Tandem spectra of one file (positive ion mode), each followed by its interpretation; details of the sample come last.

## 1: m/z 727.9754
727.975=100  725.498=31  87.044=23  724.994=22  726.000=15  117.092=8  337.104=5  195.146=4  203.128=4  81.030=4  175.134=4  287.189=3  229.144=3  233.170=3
Fragments with one fitting formula: 117.092 C6H13O2+, 87.044 C4H7O2+. No confident formula. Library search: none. Eluted at 517 s.

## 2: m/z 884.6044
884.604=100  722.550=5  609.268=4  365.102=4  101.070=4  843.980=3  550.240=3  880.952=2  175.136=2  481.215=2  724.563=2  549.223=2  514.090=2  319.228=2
Best ion formula, uncertain: C46H87NNaO13+. This scan alone may not settle the call. Eluted at 520 s.

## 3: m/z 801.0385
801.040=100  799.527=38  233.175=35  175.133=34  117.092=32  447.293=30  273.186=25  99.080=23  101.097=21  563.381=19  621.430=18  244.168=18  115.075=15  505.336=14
Fragments with one fitting formula: 99.080 C6H11O+. No confident formula. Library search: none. Eluted at 530 s.

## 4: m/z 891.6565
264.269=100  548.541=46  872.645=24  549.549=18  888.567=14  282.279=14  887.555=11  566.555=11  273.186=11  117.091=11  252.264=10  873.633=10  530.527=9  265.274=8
A weak lead: Hex2Cer 36:1;O2, C48H91NO13, [M+H]+. The selected precursor is its M+1 isotope peak. Eluted at 554 s.

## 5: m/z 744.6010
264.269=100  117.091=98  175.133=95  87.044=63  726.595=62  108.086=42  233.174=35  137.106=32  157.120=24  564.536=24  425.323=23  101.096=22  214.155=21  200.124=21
A weak lead: HexCer 36:1;O3, C42H81NO9, [M+H]+. This scan alone may not settle the call. Eluted at 564 s.
Fragment ions: 564.536 C36H70NO3+ | 264.269 C18H34N+ | 233.174 C12H25O4+ | 175.133 C9H19O3+ | 117.091 C6H13O2+ | 101.096 C6H13O+ | 87.044 C4H7O2+

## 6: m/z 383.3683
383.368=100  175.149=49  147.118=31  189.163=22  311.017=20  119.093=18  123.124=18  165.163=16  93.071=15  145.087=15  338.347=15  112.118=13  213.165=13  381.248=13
Neutral losses: CH3NO to 338.347. No confident formula. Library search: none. Eluted at 591 s.

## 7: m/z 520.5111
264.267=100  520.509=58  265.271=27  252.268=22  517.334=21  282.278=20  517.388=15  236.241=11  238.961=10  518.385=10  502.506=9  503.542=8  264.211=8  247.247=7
The ion is C34H66NO2+. This scan alone may not settle the call. Eluted at 594 s.

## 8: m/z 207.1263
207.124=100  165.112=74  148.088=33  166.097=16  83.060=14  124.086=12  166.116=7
No confident formula. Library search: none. Eluted at 609 s.

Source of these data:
Source: Homo sapiens
Acquired on: maXis
Preparation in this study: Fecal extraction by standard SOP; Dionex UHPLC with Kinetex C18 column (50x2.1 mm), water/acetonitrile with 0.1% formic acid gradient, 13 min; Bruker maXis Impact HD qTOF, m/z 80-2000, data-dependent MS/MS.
Material: feces
Title: Danone fermentation study
